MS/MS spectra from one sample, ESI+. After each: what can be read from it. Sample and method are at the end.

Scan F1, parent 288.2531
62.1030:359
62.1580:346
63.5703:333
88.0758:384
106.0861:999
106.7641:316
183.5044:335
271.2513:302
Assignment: C16H34NO3+; most likely C16H33NO3 as [M+H]+. No structure assigned. Much of the strong signal is not assigned to this ion. The spectrum may be mixed. Eluted at 711 s. Energy setting: 30.

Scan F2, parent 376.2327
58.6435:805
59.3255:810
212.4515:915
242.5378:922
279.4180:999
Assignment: Ion formula probably C18H34NO7+. A better scan would help confirm this. Much of the strong signal is not assigned to this ion. Eluted at 712 s. Energy setting: 30.

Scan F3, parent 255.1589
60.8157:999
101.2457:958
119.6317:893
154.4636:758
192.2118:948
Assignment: The ion is C14H23O4+. A better scan would help confirm this. Much of the strong signal is not assigned to this ion. The spectrum may be mixed. Eluted at 712 s. Energy setting: 30.

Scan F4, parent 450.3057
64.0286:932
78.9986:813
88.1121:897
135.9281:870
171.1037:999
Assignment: Ion formula probably C22H44NO8+. Another ion of the same compound would help confirm this. Much of the strong signal is not assigned to this ion. The spectrum may be mixed. Eluted at 712 s. Energy setting: 30.

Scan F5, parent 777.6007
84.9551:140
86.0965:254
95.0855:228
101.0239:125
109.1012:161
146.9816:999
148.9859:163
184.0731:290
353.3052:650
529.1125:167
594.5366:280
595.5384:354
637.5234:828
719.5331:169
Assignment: By mass alone: 109.1012 C8H13+, 95.0855 C7H11+, 86.0965 C5H12N+. Eluted at 713 s. Energy setting: 30.

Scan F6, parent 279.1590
57.0701:64 [C4H9+]
75.9384:46
99.9872:40
149.0231:999 [C8H5O3+ (loss of C8H18O)]
Assignment: C16H23O4+; most likely C16H22O4 as [M+H]+. No structure assigned. Likely class: Benzene and substituted derivatives. Eluted at 713 s. Energy setting: 30.
Possible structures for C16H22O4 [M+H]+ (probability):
  Dibutyl phthalate, CCCCOC(=O)c1ccccc1C(=O)OCCCC, p=0.26
  Diisobutyl phthalate, CC(C)COC(=O)c1ccccc1C(=O)OCC(C)C, p=0.15
  Octyl hydrogen phthalate, CCCCCCCCOC(=O)c1ccccc1C(=O)O, p=0.03
  none of these, p=0.56

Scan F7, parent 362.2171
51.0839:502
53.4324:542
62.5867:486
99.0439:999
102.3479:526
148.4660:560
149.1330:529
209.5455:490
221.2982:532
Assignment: The ion is C17H32NO7+. A better scan would help confirm this. Much of the strong signal is not assigned to this ion. Eluted at 713 s. Energy setting: 30.

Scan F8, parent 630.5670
113.0601:999 [C6H9O2+]
133.1004:875 [C10H13+]
339.7721:928
Assignment: C37H76NO6+; most likely C37H72O6 as [M+NH4]+. No structure assigned. A better scan would help confirm this. Eluted at 713 s. Energy setting: 30.

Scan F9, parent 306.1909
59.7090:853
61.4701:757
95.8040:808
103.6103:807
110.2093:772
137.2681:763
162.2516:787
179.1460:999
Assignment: Ion formula probably C14H28NO6+. A better scan would help confirm this. Much of the strong signal is not assigned to this ion. Eluted at 714 s. Energy setting: 30.

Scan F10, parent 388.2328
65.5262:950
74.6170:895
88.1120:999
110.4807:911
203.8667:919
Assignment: Ion formula probably C19H34NO7+. Another ion of the same compound would help confirm this. Much of the strong signal is not assigned to this ion. The spectrum may be mixed. Eluted at 714 s. Energy setting: 30.

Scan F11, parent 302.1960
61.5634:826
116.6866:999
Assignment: Ion formula probably C15H28NO5+. A better scan would help confirm this. Much of the strong signal is not assigned to this ion. Eluted at 714 s. Energy setting: 30.

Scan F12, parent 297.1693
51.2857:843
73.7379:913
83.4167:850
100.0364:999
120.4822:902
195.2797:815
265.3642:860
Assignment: The ion is C16H25O5+. Another ion of the same compound would help confirm this. Much of the strong signal is not assigned to this ion. The spectrum may be mixed. Eluted at 714 s. Energy setting: 30.

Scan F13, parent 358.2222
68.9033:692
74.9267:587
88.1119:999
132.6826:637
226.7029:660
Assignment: Ion formula probably C18H32NO6+. Another ion of the same compound would help confirm this. Much of the strong signal is not assigned to this ion. Eluted at 714 s. Energy setting: 30.

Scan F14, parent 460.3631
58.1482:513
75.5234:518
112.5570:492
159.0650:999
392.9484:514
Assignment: The ion is C25H50NO6+. A better scan would help confirm this. Much of the strong signal is not assigned to this ion. Eluted at 714 s. Energy setting: 30.

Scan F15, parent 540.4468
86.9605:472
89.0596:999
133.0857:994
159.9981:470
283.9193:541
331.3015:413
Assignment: Ion formula probably C28H62NO8+. Eluted at 714 s. Energy setting: 30.
Possible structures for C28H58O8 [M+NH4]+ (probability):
  CCCCCCCCCCCCCCOCCOCCOCCOCCOCCOCCOCCO, p=0.31
  none of these, p=0.69

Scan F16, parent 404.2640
50.6189:740
88.1120:999 [C5H14N+]
92.1021:733
97.0653:714 [C6H9O+]
Assignment: Ion formula probably C20H38NO7+. Another ion of the same compound would help confirm this. Eluted at 715 s. Energy setting: 30.

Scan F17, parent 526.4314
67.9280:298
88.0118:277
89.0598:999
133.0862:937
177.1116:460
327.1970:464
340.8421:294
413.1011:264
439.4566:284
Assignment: Ion formula probably C27H60NO8+. A better scan would help confirm this. Eluted at 715 s. Energy setting: 30.

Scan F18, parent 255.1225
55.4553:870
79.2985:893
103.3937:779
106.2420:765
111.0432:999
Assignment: Ion formula probably C13H19O5+. A better scan would help confirm this. Much of the strong signal is not assigned to this ion. The spectrum may be mixed. Eluted at 715 s. Energy setting: 30.

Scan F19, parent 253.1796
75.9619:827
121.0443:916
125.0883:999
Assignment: Ion formula probably C15H25O3+. A better scan would help confirm this. Much of the strong signal is not assigned to this ion. The spectrum may be mixed. Eluted at 715 s. Energy setting: 30.

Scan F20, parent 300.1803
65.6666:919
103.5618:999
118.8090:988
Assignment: Ion formula probably C15H26NO5+. Another ion of the same compound would help confirm this. Much of the strong signal is not assigned to this ion. Eluted at 715 s. Energy setting: 30.

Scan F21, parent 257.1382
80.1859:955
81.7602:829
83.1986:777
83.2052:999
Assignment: The ion is C13H21O5+. Another ion of the same compound would help confirm this. Eluted at 715 s. Energy setting: 30.

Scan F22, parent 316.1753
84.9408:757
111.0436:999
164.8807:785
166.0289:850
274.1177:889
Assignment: Ion formula probably C15H26NO6+. A better scan would help confirm this. Eluted at 715 s. Energy setting: 30.

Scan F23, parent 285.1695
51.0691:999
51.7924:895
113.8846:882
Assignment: The ion is C15H25O5+. Another ion of the same compound would help confirm this. Much of the strong signal is not assigned to this ion. Eluted at 715 s. Energy setting: 30.

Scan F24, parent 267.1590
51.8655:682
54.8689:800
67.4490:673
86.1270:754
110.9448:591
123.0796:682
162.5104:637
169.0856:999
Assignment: The ion is C15H23O4+. Much of the strong signal is not assigned to this ion. Eluted at 717 s. Energy setting: 30.

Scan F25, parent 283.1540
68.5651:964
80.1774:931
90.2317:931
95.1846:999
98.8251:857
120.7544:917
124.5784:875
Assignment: The ion is C15H23O5+. Possibly formed in the source. Much of the strong signal is not assigned to this ion. Eluted at 717 s. Energy setting: 30.

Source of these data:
Organism or sample type: Caenorhabditis elegans
Acquired on: Thermo Orbitrap ID-X Tribrid
Study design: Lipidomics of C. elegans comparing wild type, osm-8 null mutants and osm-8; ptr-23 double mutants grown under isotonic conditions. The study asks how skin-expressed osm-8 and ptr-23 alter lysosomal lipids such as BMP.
Medium: NGM plates with OP50, 51 mM NaCl
Genotype: osm-8(dr170) mutant
Time: day 1 adult
Method: positive mode lipidomics, C18
Material: whole worms (day 1 adults)
Project: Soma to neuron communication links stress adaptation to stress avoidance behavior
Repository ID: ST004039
